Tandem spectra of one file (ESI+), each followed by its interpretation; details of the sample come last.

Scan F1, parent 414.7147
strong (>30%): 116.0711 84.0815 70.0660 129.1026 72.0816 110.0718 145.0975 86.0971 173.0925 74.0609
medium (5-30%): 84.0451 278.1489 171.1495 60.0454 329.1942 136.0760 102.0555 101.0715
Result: Small ions: 173.0925 C7H13N2O3+, 145.0975 C6H13N2O2+, 116.0711 C5H10NO2+, 110.0718 C5H8N3+, 102.0555 C4H8NO2+, 101.0715 C4H9N2O+, 86.0971 C5H12N+, 84.0815 C5H10N+, 84.0451 C4H6NO+, 74.0609 C3H8NO+, 72.0816 C4H10N+, 70.0660 C4H8N+, 60.0454 C2H6NO+. Often a marker: 110.0718 (histidine immonium), 86.0971 (leucine or isoleucine immonium), 84.0815 (lysine or pipecolate immonium); isomers are possible. Elutes at 407 s.

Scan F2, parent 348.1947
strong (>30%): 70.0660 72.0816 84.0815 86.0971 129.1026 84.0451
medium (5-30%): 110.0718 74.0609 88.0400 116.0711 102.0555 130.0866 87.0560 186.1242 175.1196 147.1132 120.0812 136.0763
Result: Small ions: 147.1132 C6H15N2O2+, 136.0763 C8H10NO+, 120.0812 C8H10N+, 116.0711 C5H10NO2+, 110.0718 C5H8N3+, 102.0555 C4H8NO2+, 88.0400 C3H6NO2+, 87.0560 C3H7N2O+, 86.0971 C5H12N+, 84.0815 C5H10N+, 84.0451 C4H6NO+, 74.0609 C3H8NO+, 72.0816 C4H10N+, 70.0660 C4H8N+. Often a marker: 110.0718 (histidine immonium), 86.0971 (leucine or isoleucine immonium), 84.0815 (lysine or pipecolate immonium); isomers are possible. Formula candidates: C15H30N3O4S+, score 0.20. Elutes at 404 s.

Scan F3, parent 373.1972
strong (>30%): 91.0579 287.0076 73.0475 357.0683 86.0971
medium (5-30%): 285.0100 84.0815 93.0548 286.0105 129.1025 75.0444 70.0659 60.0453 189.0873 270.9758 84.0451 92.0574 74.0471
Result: Small ions: 93.0548 C3H9O3+, 86.0971 C5H12N+, 84.0815 C5H10N+, 84.0451 C4H6NO+, 75.0444 C3H7O2+, 70.0659 C4H8N+, 60.0453 C2H6NO+. Often a marker: 86.0971 (leucine or isoleucine immonium), 84.0815 (lysine or pipecolate immonium); isomers are possible. Elutes at 405 s.

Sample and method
Sample origin: Mus musculus
Mass spectrometer: Q-Exactive
Study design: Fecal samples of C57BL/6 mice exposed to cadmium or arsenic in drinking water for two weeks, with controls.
This injection: strain: C57BL/6; time: 2 weeks exposure; method: nanoLC Q-Exactive positive DDA; material: feces; medium: drinking water
Project: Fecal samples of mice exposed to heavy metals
Tags: C57BL/6, heavy metal exposure, gut microbiome, gut metabolites
Accession: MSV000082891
